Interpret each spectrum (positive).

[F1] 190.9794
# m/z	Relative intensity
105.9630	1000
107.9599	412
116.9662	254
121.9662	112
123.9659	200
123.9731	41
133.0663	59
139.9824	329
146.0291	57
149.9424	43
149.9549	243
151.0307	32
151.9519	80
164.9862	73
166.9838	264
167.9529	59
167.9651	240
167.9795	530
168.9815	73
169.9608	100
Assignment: Reads as inorganic or metal-containing ion. Confidence 0.80. tR 8 s.

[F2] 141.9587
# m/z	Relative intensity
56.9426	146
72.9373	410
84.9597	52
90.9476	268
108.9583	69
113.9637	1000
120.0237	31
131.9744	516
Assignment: Reads as inorganic or metal-containing ion. Confidence 0.80. tR 8 s.

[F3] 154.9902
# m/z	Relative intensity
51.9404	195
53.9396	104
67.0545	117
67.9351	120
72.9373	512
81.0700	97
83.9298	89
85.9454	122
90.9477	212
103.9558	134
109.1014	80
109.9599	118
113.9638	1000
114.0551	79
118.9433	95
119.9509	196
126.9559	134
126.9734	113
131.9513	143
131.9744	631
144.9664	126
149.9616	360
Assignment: Reads as inorganic or metal-containing ion. Confidence 0.80. tR 8 s.

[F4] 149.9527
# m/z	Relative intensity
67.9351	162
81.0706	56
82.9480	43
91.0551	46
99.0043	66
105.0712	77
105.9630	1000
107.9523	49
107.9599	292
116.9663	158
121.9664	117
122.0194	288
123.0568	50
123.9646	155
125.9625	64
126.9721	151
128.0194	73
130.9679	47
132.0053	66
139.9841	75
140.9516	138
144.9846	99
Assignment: Reads as inorganic or metal-containing ion. Confidence 0.80. tR 10 s.

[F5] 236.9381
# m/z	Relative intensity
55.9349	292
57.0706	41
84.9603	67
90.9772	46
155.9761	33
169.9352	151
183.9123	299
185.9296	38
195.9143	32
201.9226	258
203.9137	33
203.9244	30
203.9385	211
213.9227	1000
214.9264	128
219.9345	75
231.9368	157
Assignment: Reads as inorganic or metal-containing ion. Confidence 0.80. tR 10 s.

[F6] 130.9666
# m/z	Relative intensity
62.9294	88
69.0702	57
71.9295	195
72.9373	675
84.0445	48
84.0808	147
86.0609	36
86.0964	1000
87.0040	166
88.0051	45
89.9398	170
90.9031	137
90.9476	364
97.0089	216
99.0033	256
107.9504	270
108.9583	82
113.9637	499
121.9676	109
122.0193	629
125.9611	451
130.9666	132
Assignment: Likely iron adduct ion: FeC2H5NO2+. Confidence 0.97. tR 12 s.

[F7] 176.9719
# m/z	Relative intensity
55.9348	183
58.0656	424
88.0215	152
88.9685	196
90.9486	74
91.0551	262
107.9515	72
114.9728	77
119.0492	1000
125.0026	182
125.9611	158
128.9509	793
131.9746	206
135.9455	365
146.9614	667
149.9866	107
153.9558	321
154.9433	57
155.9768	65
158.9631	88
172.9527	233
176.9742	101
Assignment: Reads as inorganic or metal-containing ion. Confidence 0.80. tR 12 s.

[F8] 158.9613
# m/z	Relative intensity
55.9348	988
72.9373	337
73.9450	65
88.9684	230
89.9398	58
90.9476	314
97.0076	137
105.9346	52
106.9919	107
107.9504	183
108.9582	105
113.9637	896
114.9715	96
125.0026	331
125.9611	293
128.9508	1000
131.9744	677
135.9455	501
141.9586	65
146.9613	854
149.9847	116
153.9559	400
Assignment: Reads as inorganic or metal-containing ion. Confidence 0.80. tR 13 s.

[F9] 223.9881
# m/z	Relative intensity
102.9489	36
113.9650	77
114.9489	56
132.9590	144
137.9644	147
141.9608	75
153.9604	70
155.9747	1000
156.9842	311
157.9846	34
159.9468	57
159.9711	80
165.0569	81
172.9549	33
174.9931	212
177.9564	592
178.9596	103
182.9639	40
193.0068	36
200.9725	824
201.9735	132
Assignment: Reads as inorganic or metal-containing ion. Confidence 0.80. tR 13 s.

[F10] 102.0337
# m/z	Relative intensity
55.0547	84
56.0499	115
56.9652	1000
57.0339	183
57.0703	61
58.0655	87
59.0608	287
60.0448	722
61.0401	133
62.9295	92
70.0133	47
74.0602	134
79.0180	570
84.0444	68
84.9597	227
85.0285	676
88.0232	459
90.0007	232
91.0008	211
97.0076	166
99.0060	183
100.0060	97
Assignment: No formula scored well. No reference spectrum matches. tR 16 s.

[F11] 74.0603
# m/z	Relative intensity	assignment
56.0499	492	C3H6N+
56.9652	74
57.0339	237	C3H5O+
57.0451	39
58.0291	48	C2H4NO+
59.5215	105
68.5267	61
71.0294	82
71.5304	26
74.0602	1000	precursor
Assignment: Likely formula C3H7NO ([M+H]+, ion C3H8NO+). Confidence 0.99. tR 17 s.
Chance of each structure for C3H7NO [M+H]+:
Aminoacetone, CC(=O)CN, p=0.39
Propanamide, CCC(N)=O, p=0.04
3-Aminopropanal, NCCC=O, p=0.03
other, p=0.54

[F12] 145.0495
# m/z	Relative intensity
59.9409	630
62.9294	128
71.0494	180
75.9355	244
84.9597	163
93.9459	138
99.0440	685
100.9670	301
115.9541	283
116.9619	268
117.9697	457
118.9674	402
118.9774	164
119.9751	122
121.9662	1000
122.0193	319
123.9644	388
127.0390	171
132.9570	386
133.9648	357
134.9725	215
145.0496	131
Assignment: Ion formula C6H9O4+; adduct and structure open. Much of the strong signal is not assigned to this ion. tR 17 s.

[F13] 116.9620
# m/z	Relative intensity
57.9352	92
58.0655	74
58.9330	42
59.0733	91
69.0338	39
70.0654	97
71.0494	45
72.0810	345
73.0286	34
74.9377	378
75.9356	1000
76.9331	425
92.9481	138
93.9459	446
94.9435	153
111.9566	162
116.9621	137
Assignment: Reads as inorganic or metal-containing ion. Confidence 0.80. tR 18 s.

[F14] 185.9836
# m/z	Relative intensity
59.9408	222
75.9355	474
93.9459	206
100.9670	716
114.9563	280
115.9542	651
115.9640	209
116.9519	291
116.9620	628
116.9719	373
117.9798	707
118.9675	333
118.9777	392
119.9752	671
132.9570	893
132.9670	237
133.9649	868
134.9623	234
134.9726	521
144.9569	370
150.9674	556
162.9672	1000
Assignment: Reads as inorganic or metal-containing ion. Confidence 0.80. tR 18 s.

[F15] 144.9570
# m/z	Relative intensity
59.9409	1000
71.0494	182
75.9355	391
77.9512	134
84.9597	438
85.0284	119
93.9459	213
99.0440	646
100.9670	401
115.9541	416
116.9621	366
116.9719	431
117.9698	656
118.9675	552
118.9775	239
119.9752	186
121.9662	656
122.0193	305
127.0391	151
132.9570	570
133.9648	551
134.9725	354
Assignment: Reads as inorganic or metal-containing ion. Confidence 0.80. tR 18 s.

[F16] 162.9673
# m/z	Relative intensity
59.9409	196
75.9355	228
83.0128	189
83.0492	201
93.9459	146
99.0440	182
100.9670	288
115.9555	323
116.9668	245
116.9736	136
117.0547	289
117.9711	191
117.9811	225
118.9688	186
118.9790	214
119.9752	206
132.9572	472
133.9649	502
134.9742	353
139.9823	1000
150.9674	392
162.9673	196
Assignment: Reads as inorganic or metal-containing ion. Confidence 0.80. tR 19 s.

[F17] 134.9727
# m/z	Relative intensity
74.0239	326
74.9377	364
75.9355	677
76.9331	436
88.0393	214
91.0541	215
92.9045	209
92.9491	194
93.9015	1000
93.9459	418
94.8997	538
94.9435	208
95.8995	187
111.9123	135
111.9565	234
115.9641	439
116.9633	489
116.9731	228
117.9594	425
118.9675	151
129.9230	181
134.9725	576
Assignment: Reads as inorganic or metal-containing ion. Confidence 0.80. tR 19 s.

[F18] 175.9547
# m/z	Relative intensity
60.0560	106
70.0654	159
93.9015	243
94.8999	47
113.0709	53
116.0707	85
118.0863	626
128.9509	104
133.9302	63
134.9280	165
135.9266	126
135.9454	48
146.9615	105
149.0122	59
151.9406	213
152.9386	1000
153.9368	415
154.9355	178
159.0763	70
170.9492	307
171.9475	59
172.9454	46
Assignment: Reads as inorganic or metal-containing ion. Confidence 0.80. tR 19 s.

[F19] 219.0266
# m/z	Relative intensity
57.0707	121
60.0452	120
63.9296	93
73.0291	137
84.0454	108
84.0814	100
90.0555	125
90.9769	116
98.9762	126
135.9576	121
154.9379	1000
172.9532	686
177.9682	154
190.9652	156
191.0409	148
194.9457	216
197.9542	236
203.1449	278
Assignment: Reads as inorganic or metal-containing ion. Confidence 0.65. tR 20 s.

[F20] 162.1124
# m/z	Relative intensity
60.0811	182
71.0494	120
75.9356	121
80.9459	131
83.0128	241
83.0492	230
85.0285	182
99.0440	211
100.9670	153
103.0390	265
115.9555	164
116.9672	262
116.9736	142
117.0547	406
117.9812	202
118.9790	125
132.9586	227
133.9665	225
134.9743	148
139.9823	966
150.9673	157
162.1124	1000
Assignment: Ion formula C7H16NO3+; adduct and structure open. Much of the strong signal is not assigned to this ion. tR 20 s.

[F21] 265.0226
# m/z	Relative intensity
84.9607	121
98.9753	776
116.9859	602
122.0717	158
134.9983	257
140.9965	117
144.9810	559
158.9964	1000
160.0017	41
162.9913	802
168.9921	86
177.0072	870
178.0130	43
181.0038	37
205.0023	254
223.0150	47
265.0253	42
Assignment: Likely calcium adduct ion: CaC7H13O8+. Confidence 0.92. tR 20 s.

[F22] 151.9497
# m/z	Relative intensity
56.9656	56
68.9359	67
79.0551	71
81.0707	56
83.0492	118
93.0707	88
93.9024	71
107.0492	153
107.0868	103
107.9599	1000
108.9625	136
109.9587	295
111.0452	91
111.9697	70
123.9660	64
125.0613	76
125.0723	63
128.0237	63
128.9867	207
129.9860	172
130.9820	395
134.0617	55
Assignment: Reads as inorganic or metal-containing ion. This scan alone may not settle the call. Confidence 0.78. tR 21 s.

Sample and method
Acquired on: Q-Exactive
Study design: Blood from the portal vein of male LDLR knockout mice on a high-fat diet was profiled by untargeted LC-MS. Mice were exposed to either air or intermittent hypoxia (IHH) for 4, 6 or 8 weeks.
Run type: blank
Method: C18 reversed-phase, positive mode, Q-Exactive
Title: Mouse Blood Metabolites
